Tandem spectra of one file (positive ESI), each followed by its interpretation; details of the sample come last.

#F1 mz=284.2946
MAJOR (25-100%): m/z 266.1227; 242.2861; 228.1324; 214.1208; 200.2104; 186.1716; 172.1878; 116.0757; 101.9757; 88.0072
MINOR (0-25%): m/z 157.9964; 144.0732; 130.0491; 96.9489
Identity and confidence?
Ion formula probably C18H38NO+. Much of the strong signal is not assigned to this ion. Retention 95.4 min. Energy setting: 35.

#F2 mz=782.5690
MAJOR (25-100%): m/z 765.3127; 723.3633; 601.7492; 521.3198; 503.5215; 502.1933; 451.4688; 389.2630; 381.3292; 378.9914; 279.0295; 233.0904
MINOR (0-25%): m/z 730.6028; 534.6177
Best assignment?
Ion formula probably C44H81NO8P+. Retention 95.5 min. Energy setting: 35.

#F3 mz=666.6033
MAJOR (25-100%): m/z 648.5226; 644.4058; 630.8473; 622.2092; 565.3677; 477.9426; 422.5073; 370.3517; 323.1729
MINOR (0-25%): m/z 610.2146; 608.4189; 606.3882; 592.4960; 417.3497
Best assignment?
Ion formula probably C41H80NO5+. A better scan would help confirm this. Much of the strong signal is not assigned to this ion. Retention 95.4 min. Energy setting: 35.

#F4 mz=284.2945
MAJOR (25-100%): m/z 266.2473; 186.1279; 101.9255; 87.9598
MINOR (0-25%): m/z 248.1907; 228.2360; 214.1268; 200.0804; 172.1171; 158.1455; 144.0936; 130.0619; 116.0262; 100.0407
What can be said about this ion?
Ion formula probably C18H38NO+. Much of the strong signal is not assigned to this ion. Retention 95.2 min. Energy setting: 35.

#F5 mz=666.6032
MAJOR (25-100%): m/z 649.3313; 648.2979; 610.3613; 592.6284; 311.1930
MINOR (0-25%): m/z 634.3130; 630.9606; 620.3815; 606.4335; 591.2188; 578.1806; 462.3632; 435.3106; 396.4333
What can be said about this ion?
Ion formula probably C41H80NO5+. A better scan would help confirm this. Much of the strong signal is not assigned to this ion. Retention 95.4 min. Energy setting: 35.

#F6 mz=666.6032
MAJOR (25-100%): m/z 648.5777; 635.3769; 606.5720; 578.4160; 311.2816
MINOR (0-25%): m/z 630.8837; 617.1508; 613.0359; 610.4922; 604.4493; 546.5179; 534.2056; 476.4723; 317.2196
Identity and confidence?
Ion formula probably C41H80NO5+. A better scan would help confirm this. Much of the strong signal is not assigned to this ion. Retention 95.5 min. Energy setting: 35.

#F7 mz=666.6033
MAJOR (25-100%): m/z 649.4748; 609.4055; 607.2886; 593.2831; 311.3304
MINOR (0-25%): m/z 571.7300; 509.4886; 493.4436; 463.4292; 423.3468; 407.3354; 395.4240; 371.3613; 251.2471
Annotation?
Ion formula probably C41H80NO5+. A better scan would help confirm this. Much of the strong signal is not assigned to this ion. Retention 95.3 min. Energy setting: 35.

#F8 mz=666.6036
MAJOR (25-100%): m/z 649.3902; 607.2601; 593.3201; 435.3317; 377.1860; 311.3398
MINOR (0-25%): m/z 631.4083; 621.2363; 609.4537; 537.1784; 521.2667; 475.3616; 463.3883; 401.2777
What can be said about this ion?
Ion formula probably C41H80NO5+. A better scan would help confirm this. Much of the strong signal is not assigned to this ion. Retention 95.3 min. Energy setting: 35.

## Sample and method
Acquired on: LTQ-FT (Thermo Fisher Scientific)
Run details: a blank or control run
Dataset: LC-MS analysis of parsley
Repository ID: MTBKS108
